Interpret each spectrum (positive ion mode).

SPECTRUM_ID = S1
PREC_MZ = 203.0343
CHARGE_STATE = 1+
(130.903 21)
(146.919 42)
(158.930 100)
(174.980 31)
Reads as inorganic or metal-containing ion. (p = 0.65). RT 5222 s. CE 35.

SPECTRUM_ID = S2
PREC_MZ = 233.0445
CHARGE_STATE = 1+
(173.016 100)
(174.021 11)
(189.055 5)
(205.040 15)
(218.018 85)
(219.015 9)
Reads as inorganic or metal-containing ion. This scan alone may not settle the call. (p = 0.78). RT 5175 s. CE 35.

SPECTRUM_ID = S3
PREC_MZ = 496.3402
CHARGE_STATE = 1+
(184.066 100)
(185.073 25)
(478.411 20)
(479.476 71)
Ion formula probably C24H51NO7P+. This scan alone may not settle the call. RT 5181 s. CE 35.

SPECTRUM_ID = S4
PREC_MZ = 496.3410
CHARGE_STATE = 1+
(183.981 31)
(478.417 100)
Ion formula probably C24H51NO7P+. This scan alone may not settle the call. Much of the strong signal is not assigned to this ion. RT 5301 s. CE 35.

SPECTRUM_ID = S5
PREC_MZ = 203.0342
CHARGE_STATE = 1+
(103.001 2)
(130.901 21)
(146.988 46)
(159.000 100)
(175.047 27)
Reads as inorganic or metal-containing ion. This scan alone may not settle the call. (p = 0.78). RT 5195 s. CE 35.

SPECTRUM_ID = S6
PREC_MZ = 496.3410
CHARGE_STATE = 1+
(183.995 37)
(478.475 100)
Ion formula probably C24H51NO7P+. This scan alone may not settle the call. Much of the strong signal is not assigned to this ion. RT 5299 s. CE 35.

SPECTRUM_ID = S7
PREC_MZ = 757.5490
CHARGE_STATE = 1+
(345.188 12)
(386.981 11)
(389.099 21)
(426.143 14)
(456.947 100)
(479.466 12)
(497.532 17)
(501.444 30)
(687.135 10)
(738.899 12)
Ion formula probably C41H78N2O8P+. Much of the strong signal is not assigned to this ion. RT 5159 s. CE 35.

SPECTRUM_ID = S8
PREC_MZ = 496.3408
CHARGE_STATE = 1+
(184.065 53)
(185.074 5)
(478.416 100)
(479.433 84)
Ion formula probably C24H51NO7P+. This scan alone may not settle the call. Much of the strong signal is not assigned to this ion. RT 5306 s. CE 35.

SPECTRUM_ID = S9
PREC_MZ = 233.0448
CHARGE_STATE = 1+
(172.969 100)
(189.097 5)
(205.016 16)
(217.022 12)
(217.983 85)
Reads as inorganic or metal-containing ion. (p = 0.80). RT 5193 s. CE 35.

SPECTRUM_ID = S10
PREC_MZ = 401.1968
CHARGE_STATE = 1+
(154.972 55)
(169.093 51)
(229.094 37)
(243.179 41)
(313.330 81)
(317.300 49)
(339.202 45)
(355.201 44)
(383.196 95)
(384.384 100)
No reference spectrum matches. Formula: undetermined. RT 5310 s. CE 35.

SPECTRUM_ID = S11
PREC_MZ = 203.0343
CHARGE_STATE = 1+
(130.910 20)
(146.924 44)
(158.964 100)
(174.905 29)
Reads as inorganic or metal-containing ion. (p = 0.65). RT 5224 s. CE 35.

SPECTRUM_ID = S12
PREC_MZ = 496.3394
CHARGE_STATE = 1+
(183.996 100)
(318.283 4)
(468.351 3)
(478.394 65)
Ion formula probably C24H51NO7P+. This scan alone may not settle the call. RT 5173 s. CE 35.

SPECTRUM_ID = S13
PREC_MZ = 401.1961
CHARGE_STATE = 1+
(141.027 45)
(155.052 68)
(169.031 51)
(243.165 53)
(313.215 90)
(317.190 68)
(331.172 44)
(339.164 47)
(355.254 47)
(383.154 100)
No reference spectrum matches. Formula: undetermined. RT 5289 s. CE 35.

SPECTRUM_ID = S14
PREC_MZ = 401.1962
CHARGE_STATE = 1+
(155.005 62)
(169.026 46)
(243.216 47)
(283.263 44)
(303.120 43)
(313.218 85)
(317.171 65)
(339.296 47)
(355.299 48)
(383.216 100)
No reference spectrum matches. Formula: undetermined. RT 5259 s. CE 35.

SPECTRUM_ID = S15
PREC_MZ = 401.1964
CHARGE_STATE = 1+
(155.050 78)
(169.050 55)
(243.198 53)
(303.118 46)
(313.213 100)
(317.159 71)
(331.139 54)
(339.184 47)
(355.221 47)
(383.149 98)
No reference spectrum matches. Formula: undetermined. RT 5262 s. CE 35.

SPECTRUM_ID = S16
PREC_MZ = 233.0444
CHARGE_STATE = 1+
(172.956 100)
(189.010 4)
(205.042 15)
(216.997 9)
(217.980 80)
Reads as inorganic or metal-containing ion. (p = 0.65). RT 5164 s. CE 35.

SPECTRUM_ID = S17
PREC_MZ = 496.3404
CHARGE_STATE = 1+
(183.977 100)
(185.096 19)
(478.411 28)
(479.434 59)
Ion formula probably C24H51NO7P+. (p = 0.60). RT 5183 s. CE 35.
Peak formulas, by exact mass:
185.096 C13H13O+

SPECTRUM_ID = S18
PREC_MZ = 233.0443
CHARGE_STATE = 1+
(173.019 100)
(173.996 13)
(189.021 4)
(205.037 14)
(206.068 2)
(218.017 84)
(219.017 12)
Reads as inorganic or metal-containing ion. This scan alone may not settle the call. (p = 0.78). RT 5172 s. CE 35.

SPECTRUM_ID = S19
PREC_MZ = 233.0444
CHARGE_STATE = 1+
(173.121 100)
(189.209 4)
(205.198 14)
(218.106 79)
Reads as inorganic or metal-containing ion. This scan alone may not settle the call. (p = 0.78). RT 5177 s. CE 35.

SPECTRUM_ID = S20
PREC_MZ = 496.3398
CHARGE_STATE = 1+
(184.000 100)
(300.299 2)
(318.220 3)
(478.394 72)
Ion formula probably C24H51NO7P+. (p = 0.89). RT 5176 s. CE 35.
Peak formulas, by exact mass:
184.000 C3H7NO6P+

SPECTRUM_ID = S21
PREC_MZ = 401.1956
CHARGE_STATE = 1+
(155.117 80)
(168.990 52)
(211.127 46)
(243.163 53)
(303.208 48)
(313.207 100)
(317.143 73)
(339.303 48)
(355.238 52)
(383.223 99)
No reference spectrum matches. Formula: undetermined. RT 5282 s. CE 35.

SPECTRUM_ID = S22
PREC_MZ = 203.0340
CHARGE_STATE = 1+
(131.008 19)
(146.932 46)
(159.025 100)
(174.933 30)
Reads as inorganic or metal-containing ion. This scan alone may not settle the call. (p = 0.78). RT 5197 s. CE 35.

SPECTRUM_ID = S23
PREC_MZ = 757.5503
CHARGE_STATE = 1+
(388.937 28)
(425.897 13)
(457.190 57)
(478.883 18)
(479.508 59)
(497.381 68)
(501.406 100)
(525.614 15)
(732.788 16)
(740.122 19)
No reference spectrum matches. Candidate ion formulas, none certain: C41H78N2O8P+ 0.11. RT 5174 s. CE 35.

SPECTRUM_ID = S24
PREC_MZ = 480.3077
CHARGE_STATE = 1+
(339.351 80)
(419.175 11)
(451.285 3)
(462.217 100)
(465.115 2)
Ion formula probably C23H47NO7P+. This scan alone may not settle the call. Much of the strong signal is not assigned to this ion. RT 5162 s. CE 35.

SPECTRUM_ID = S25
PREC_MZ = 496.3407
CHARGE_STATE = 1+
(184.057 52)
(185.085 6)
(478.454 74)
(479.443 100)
Ion formula probably C24H51NO7P+. This scan alone may not settle the call. Much of the strong signal is not assigned to this ion. RT 5304 s. CE 35.

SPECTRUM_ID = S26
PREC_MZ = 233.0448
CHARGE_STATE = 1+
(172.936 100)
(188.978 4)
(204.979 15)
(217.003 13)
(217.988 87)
Reads as inorganic or metal-containing ion. (p = 0.65). RT 5190 s. CE 35.

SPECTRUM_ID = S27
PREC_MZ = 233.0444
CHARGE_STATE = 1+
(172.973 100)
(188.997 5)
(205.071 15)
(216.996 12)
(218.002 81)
Reads as inorganic or metal-containing ion. This scan alone may not settle the call. (p = 0.78). RT 5166 s. CE 35.

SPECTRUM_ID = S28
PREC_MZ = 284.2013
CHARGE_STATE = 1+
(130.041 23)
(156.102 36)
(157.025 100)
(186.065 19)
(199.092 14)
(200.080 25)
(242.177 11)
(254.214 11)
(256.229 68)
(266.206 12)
Ion formula probably C19H26NO+. This spectrum alone may not be enough to confirm it. Much of the strong signal is not assigned to this ion. RT 5248 s. CE 35.

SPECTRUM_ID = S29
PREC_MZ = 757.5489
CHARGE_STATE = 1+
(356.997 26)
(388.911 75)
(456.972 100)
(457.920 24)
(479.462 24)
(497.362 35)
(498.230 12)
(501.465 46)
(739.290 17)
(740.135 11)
Ion formula probably C41H78N2O8P+. Much of the strong signal is not assigned to this ion. RT 5152 s. CE 35.

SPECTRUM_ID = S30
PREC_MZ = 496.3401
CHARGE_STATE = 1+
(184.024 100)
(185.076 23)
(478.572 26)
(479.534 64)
Ion formula probably C24H51NO7P+. Much of the strong signal is not assigned to this ion. RT 5180 s. CE 35.

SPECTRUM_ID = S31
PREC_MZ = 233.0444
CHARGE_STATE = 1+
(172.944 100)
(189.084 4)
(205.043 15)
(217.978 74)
Reads as inorganic or metal-containing ion. (p = 0.65). RT 5168 s. CE 35.

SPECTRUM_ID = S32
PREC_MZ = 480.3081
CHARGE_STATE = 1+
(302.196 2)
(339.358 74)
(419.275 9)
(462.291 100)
Ion formula probably C23H47NO7P+. This scan alone may not settle the call. RT 5164 s. CE 35.

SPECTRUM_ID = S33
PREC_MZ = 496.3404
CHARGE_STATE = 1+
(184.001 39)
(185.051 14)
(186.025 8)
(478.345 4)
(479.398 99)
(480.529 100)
Ion formula probably C24H51NO7P+. Much of the strong signal is not assigned to this ion. RT 5312 s. CE 35.

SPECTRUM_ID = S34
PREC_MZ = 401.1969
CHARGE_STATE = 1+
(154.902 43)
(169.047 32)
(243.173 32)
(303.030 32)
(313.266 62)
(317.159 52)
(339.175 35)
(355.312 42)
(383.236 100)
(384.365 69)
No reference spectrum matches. Formula: undetermined. RT 5312 s. CE 35.

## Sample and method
Listed for the study as a whole: Petroselinum crispum, blank sample
Mass spectrometer: LTQ-FT (Thermo Fisher Scientific)
Run details: tissue: root; treatment: cultivation shelf grown, 34S labeled; cultivar: Paramount
Dataset: LC-MS analysis of parsley
